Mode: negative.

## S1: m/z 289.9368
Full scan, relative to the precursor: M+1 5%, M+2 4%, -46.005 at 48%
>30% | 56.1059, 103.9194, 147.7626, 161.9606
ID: Reads as inorganic or metal-containing ion. This scan alone may not settle the call. Retention time: 3.1 min. CE 57.

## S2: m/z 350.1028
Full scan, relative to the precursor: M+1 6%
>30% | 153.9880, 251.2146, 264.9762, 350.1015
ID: Best ion formula, uncertain: C20H16NO5-. This scan alone may not settle the call. Some main peaks are unassigned, so the spectrum may be mixed. Retention time: 3.1 min. CE 57.

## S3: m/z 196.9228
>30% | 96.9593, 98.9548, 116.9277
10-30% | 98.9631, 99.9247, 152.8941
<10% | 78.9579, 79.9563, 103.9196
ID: Reads as inorganic or metal-containing ion. Retention time: 3.1 min. CE 57.

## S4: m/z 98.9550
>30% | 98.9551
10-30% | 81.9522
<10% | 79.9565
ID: Reads as inorganic or metal-containing ion. This scan alone may not settle the call. Retention time: 3.1 min. CE 57.

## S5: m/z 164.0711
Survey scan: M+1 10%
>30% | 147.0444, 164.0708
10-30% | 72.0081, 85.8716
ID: Likely formula C9H11NO2 ([M-H]-, ion C9H10NO2-). Retention time: 3.1 min. CE 57.
Fragment ions: 164.0708 = C9H10NO2- (precursor) | 147.0444 = C9H7O2- | 72.0081 = C2H2NO2-
Candidates for C9H11NO2 [M-H]-, with the chance of each: Phenylalanine, NC(Cc1ccccc1)C(=O)O: 30% | not listed: 70%

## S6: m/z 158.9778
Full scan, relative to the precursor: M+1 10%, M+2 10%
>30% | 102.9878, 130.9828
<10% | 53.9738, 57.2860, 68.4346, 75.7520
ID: Reads as magnesium adduct ion (MgC3H3O6-). This scan alone may not settle the call. Retention time: 3.1 min. CE 57.

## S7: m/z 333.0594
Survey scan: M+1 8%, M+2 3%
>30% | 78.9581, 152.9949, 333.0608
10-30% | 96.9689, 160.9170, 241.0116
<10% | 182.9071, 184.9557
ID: Precursor loses C6H12O6 to 152.9949. Tentative formulas, best first: C9H18O11P-, score 0.78. If right, neutral C9H19O11P, [M-H]-. If C9H18O11P-: assigned ions: 241.0116 C6H10O8P-, 152.9949 C3H6O5P-, 96.9689 H2O4P-, 78.9581 O3P-. Retention time: 3.0 min. CE 57.

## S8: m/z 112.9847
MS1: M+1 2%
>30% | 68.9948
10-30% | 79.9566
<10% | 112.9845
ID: [M-H]- of C2HF3O2, probably Trifluoroacetic acid, O=C(O)C(F)(F)F. Retention time: 3.1 min. CE 57.
Fragment ions: 112.9845 = C2F3O2- (precursor) | 68.9948 = CF3-
Candidates for C2HF3O2 [M-H]-, with the chance of each: Trifluoroacetic acid, O=C(O)C(F)(F)F: 80% | not listed: 20%

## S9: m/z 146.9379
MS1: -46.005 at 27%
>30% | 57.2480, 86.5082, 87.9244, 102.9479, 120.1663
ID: Reads as iron adduct ion (FeC2H3O4-). Retention time: 3.1 min. CE 57.

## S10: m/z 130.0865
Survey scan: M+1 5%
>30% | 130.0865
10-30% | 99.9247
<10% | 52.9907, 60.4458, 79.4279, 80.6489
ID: Best ion formula, uncertain: C6H12NO2-. This scan alone may not settle the call. Retention time: 3.1 min. CE 57.

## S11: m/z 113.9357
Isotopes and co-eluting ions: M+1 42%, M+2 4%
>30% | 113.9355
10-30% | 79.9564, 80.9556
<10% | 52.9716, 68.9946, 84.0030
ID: Reads as inorganic or metal-containing ion. Retention time: 3.1 min. CE 57.

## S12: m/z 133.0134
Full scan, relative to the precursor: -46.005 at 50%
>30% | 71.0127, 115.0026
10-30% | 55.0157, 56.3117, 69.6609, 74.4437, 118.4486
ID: Composition C4H5O5-; not identified further. Retention time: 3.1 min. CE 57.
Fragment ions: 115.0026 = C4H3O4- | 71.0127 = C3H3O2-

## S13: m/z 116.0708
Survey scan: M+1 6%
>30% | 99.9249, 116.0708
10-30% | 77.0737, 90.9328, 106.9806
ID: Best ion formula, uncertain: C5H10NO2-. Possibly formed in the source. Retention time: 3.0 min. CE 57.

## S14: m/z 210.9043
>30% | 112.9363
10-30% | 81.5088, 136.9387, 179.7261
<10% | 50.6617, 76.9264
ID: Reads as inorganic or metal-containing ion. This scan alone may not settle the call. Retention time: 3.1 min. CE 57.

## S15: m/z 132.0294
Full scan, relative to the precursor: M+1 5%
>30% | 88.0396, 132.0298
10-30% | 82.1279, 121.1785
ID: Tentatively Aspartic acid, NC(CC(=O)O)C(=O)O (C4H7NO4, [M-H]-). This scan alone may not settle the call. Retention time: 3.0 min. CE 57.
Fragment ions: 132.0298 = C4H6NO4- (precursor) | 88.0396 = C3H6NO2-
Candidates for C4H7NO4 [M-H]-, with the chance of each: Aspartic acid, NC(CC(=O)O)C(=O)O: 59% | not listed: 41%

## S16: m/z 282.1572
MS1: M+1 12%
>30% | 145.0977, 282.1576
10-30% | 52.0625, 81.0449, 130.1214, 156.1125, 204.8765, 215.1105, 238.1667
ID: Likely formula C12H21N5O3 ([M-H]-, ion C12H20N5O3-). Retention time: 3.1 min. CE 57.
Fragment ions: 282.1576 = C12H20N5O3- (precursor) | 238.1667 = C11H20N5O- | 156.1125 = C7H14N3O- | 145.0977 = C6H13N2O2- | 81.0449 = C4H5N2-
Candidates for C12H21N5O3 [M-H]-, with the chance of each: Histidinyl-Lysine, NCCCCC(NC(=O)C(N)Cc1c[nH]cn1)C(=O)O: 46% | lysylhistidine, NCCCCC(N)C(=O)NC(Cc1cnc[nH]1)C(=O)O: 10% | not listed: 44%

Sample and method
Mass spectrometer: Thermo Q Exactive HF hybrid Orbitrap
Preparation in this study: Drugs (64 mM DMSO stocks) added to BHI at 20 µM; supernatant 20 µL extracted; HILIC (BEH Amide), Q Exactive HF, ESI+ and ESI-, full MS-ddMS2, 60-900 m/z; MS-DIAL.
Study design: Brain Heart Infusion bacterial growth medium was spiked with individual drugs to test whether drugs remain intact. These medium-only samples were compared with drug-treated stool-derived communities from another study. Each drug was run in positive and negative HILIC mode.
Dose: 20 µM
Material: bacterial growth medium
Run type: medium control
Treatment: Lobelinehydrochloride
Medium: Brain Heart Infusion
Project: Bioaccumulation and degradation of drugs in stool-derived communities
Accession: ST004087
